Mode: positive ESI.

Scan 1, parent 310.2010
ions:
  79.0542: 4  # C6H7+
  85.0277: 44  # C4H5O2+
  105.0693: 3  # C8H9+
  107.0486: 4  # C7H7O+
  121.1052: 4
  139.0660: 4
  149.0933: 3
  157.0538: 9
  158.0537: 5
  175.0970: 4  # C8H15O4+
  240.1248: 5
  251.1297: 11
  253.8845: 7
  265.2135: 3
  273.0664: 4
  310.1989: 100  # C17H28NO4+ (precursor)
Annotation: Ion formula probably C17H28NO4+. This scan alone may not settle the call. (p = 0.86). It comes off at 3.8 min.

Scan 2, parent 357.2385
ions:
  84.0790: 68
  85.0282: 22  # C4H5O2+
  85.0826: 8
  121.1009: 9  # C9H13+
  129.1003: 20
  130.0865: 54  # C6H12NO2+
  133.0950: 6
  141.0574: 6
  143.0855: 8  # C11H11+
  147.1119: 30  # C6H15N2O2+
  148.1212: 12
  163.0310: 7
  165.0607: 16
  233.1819: 6
  240.1277: 6
  245.1289: 5
  258.1835: 6  # C17H24NO+
  265.0587: 8
  275.2195: 12  # C15H31O4+
  276.1837: 7  # C16H24N2O2+•
  279.9514: 6
  293.2177: 5
  294.2025: 6
  294.2338: 7
  295.2109: 6
  301.0793: 10
  304.2169: 6
  321.2173: 14  # C18H29N2O3+
  331.9805: 7
  335.0712: 12
  339.2284: 36  # C18H31N2O4+
  355.2187: 7
  357.2372: 100  # C18H33N2O5+ (precursor)
Annotation: Likely formula C18H32N2O5 ([M+H]+, ion C18H33N2O5+). (p = 0.95). It comes off at 3.9 min.

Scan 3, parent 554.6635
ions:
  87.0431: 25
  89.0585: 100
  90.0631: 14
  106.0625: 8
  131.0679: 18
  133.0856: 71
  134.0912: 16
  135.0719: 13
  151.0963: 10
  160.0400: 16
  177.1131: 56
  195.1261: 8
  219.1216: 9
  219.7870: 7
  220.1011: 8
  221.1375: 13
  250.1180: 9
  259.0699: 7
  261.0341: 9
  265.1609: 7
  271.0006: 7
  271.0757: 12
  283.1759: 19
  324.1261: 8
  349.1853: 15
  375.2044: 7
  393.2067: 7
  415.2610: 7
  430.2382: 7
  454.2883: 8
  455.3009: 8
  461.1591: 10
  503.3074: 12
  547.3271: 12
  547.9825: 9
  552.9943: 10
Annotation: Low-mass fragments fit 89.0585 C4H9O2+, 87.0431 C4H7O2+. It comes off at 3.8 min.

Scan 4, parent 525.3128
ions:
  83.0475: 9
  87.0421: 23
  89.0579: 78
  99.0343: 8
  100.0476: 11
  101.0666: 8
  106.0644: 8  # C7H8N+
  124.0811: 10
  127.0809: 9
  133.0855: 100  # C6H13O3+
  161.0842: 8
  161.1134: 8
  177.1109: 30  # C8H17O4+
  179.0990: 16
  195.1266: 15
  199.1231: 8  # C13H15N2+
  201.0621: 8  # C6H9N4O4+
  221.1406: 17
  239.1438: 26  # C17H19O+
  245.0904: 12  # C13H13N2O3+
  259.0141: 8
  301.1653: 8  # C15H25O6+
  302.2189: 9
  305.1622: 9
  312.1810: 8
  324.1398: 17  # C11H22N3O8+
  327.2029: 11  # C17H29NO5+•
  371.1706: 10
  371.2280: 12  # C16H35O9+
  393.2099: 24
  416.2534: 11  # C20H36N2O7+•
  437.2451: 9
  459.2653: 19  # C17H39N4O10+
  465.2498: 10
  481.2638: 9
  522.6226: 9
Annotation: Ion formula probably C22H45N4O10+. Another ion of the same compound would help confirm this. (p = 0.61). It comes off at 3.8 min.

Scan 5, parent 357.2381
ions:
  84.0801: 72  # C5H10N+
  85.0280: 6  # C4H5O2+
  85.0625: 5
  93.0698: 8  # C7H9+
  109.0632: 7
  110.9692: 5
  116.0693: 6
  118.0417: 6
  119.0828: 5
  121.0911: 7
  129.1017: 10  # C6H13N2O+
  130.0857: 28  # C6H12NO2+
  131.0877: 10
  137.0492: 6
  145.0463: 6
  148.1207: 7
  150.0890: 5
  159.0044: 7
  165.1043: 7
  165.1262: 6  # C11H17O+
  197.0718: 7
  215.0390: 5
  217.1261: 6
  222.1744: 5
  271.1472: 5
  293.2205: 12  # C17H29N2O2+
  294.2104: 5
  300.1346: 6
  301.9606: 5
  313.1816: 6
  321.2187: 10
  328.0977: 8
  339.2192: 13
  340.2221: 7
  341.1522: 7
  357.2357: 100  # C18H33N2O5+ (precursor)
Annotation: Ion formula probably C18H33N2O5+. (p = 0.57). It comes off at 3.9 min.

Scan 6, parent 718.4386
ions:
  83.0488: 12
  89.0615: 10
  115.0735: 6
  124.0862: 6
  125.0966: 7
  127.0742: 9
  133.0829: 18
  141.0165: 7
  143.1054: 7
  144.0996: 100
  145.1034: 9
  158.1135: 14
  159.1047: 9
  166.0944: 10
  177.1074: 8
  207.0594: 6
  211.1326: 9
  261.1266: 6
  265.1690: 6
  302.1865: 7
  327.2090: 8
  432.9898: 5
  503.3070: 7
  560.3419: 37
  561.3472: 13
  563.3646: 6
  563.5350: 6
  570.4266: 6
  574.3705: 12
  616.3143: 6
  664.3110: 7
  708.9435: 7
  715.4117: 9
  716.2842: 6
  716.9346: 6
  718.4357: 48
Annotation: Ion formula probably C36H64NO13+. Much of the strong signal is not assigned to this ion. It comes off at 3.8 min.

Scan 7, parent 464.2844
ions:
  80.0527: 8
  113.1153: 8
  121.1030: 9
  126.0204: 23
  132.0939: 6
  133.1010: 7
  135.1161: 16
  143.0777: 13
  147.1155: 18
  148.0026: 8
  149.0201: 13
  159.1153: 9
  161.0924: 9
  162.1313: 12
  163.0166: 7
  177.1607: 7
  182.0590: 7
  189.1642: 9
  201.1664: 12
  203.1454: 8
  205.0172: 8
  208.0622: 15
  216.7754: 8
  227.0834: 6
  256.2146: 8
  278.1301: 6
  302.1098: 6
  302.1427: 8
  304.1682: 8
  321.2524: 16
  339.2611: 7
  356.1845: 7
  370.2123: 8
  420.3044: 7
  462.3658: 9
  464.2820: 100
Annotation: Ion formula probably C26H42NO4S+. This scan alone may not settle the call. It comes off at 3.8 min.

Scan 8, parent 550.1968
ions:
  132.0405: 18  # C3H6N3O3+
  143.0800: 100
  144.0826: 7
  160.0420: 59  # C6H10NO2S+
  161.0450: 11
  172.0445: 4
  173.0666: 5  # C5H9N4O3+
  201.0644: 6
  202.9681: 4
  206.0788: 5
  206.0947: 5
  249.0830: 5  # C7H13N4O6+
  259.0719: 8  # C13H11N2O4+
  274.1189: 6
  275.1245: 5  # C11H19N2O6+
  286.8686: 5
  298.0210: 4
  333.0892: 19  # C16H17N2O4S+
  334.0942: 8
  373.1539: 5
  376.0970: 27
  391.1452: 5
  408.1223: 92  # C18H22N3O6S+
  409.1268: 27
  432.3246: 5
  462.1152: 6
  464.4985: 4
  493.1807: 9
  507.1488: 7
  508.1607: 6
  509.1226: 4
  509.1747: 6
  518.1677: 7  # C23H28N5O7S+
  519.1552: 5  # C23H27N4O8S+
  548.0435: 6
  550.1964: 49  # C24H32N5O8S+ (precursor)
Annotation: [M+H]+ of C24H31N5O8S; a weak lead is CCN1CCN(C(=O)NC(C(=O)NC(C(=O)OC)C2NC(C(=O)O)C(C)(C)S2)c2ccccc2)C(=O)C1=O or something close to it. Likely class: Carboxylic acids and derivatives. (p = 0.57). It comes off at 3.9 min.
Candidates for C24H31N5O8S [M+H]+, with the chance of each: CCN1CCN(C(=O)NC(C(=O)NC(C(=O)OC)C2NC(C(=O)O)C(C)(C)S2)c2ccccc2)C(=O)C1=O: 57%; other: 43%

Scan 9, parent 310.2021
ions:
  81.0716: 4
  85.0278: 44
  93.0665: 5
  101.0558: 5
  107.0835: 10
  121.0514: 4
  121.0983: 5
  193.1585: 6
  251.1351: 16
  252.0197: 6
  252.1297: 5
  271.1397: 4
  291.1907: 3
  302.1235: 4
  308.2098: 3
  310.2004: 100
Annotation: Composition C17H28NO4+; not identified further. It comes off at 3.8 min.

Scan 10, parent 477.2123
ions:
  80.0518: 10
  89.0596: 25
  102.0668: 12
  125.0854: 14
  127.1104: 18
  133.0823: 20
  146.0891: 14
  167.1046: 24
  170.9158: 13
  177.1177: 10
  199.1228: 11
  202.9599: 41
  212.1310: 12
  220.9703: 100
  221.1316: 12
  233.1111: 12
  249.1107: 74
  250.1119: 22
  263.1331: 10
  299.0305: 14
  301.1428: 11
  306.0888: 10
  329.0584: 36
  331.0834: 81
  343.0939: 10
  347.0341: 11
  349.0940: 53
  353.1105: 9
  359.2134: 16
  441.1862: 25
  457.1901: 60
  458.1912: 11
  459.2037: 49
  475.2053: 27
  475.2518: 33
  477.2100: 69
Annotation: Ion formula probably C20H38NaO9S+. The call may need more than this one scan. It comes off at 3.9 min.

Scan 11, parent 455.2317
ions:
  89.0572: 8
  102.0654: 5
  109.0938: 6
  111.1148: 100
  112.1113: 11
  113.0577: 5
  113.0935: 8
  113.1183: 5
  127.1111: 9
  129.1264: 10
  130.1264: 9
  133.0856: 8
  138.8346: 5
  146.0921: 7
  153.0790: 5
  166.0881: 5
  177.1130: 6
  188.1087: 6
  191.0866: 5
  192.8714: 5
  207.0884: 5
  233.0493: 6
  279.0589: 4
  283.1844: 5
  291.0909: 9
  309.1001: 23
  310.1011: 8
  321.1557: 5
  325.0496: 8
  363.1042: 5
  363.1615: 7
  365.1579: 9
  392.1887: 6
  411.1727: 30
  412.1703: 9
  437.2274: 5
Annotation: Low-mass fragments fit 112.1113 C7H14N+, 102.0654 C3H8N3O+. It comes off at 3.8 min.

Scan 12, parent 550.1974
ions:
  109.0650: 3
  132.0443: 12  # C8H6NO+
  143.0807: 97  # C6H11N2O2+
  144.0841: 8
  160.0419: 56  # C6H10NO2S+
  161.0445: 7
  162.0343: 4
  178.0851: 3
  185.0719: 4
  200.0345: 4
  201.0618: 5  # C6H9N4O4+
  206.0817: 4
  212.9665: 3
  213.0643: 4
  249.0881: 17
  259.0674: 5  # C8H11N4O6+
  260.0809: 4
  313.8578: 3
  333.0931: 31  # C21H17O2S+
  334.0933: 9
  355.2613: 3
  376.0955: 12  # C17H18N3O5S+
  377.0967: 8
  383.0762: 4
  391.1613: 6
  408.0742: 4
  408.1201: 100
  409.1265: 26
  410.1211: 9  # C22H20NO7+
  507.1546: 4  # C22H27N4O8S+
  509.1446: 7
  511.1881: 4
  518.1764: 6
  540.3467: 3
  547.3674: 3
  550.1959: 34  # C24H32N5O8S+ (precursor)
Annotation: [M+H]+ of C24H31N5O8S; a weak lead is CCN1CCN(C(=O)NC(C(=O)NC(C(=O)OC)C2NC(C(=O)O)C(C)(C)S2)c2ccccc2)C(=O)C1=O or something close to it. Likely class: Carboxylic acids and derivatives. (p = 0.59). It comes off at 3.9 min.
Candidates for C24H31N5O8S [M+H]+, with the chance of each: CCN1CCN(C(=O)NC(C(=O)NC(C(=O)OC)C2NC(C(=O)O)C(C)(C)S2)c2ccccc2)C(=O)C1=O: 59%; other: 41%

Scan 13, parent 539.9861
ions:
  87.0439: 16  # C4H7O2+
  89.0584: 97
  90.0630: 5
  99.0419: 4
  131.0715: 5
  133.0840: 100
  134.0897: 9
  135.0712: 6
  137.0572: 10
  165.0869: 6
  177.1114: 50
  195.1189: 17
  199.0987: 7
  221.1359: 11
  222.1360: 6
  227.1281: 6  # C13H15N4+
  239.1535: 7
  261.1268: 5
  276.1644: 5
  283.1761: 8
  284.1779: 5
  284.8183: 5
  299.1714: 5
  327.2054: 13
  353.2192: 6
  364.2128: 5
  415.2644: 7
  437.2333: 6
  463.2663: 5
  466.2975: 5
  479.2586: 5
  482.2757: 5
  503.3086: 9
  517.6116: 5
  537.9626: 6
  538.0762: 5
Annotation: Ion formula probably C18H16BrClN7O4S+. (p = 0.59). It comes off at 3.8 min.

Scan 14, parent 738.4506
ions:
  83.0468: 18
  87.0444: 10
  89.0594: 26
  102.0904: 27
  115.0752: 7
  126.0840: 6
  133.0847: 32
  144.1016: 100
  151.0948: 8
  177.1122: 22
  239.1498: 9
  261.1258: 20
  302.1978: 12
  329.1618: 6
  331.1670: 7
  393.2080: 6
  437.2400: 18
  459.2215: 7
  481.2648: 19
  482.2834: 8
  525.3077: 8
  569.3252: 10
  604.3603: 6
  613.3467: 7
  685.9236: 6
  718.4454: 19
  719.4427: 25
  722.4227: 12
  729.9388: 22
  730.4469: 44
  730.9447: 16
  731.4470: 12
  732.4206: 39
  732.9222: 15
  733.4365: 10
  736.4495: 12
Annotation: Neutral losses: HF to 718.4454. Low-mass fragments fit 89.0594 C4H9O2+, 87.0444 C4H7O2+. It comes off at 3.7 min.

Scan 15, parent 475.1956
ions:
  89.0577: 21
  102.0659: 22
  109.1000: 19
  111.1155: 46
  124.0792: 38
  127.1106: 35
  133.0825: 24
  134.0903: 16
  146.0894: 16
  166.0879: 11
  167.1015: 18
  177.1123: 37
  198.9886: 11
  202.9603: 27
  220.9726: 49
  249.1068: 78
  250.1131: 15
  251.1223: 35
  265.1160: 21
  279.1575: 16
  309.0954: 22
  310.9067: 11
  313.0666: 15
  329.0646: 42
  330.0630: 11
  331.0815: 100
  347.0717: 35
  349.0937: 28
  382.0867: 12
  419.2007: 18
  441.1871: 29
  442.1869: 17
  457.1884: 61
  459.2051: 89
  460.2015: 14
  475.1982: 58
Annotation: Low-mass fragments fit 111.1155 C8H15+. It comes off at 3.9 min.

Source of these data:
Sample origin: Homo sapiens
Acquired on: maXis
Study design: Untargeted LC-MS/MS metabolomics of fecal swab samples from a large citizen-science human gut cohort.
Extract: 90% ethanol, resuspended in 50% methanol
Clinical group: unhealthy (not otherwise specified)
Material: feces
Data set: AmericanGut3K dataset
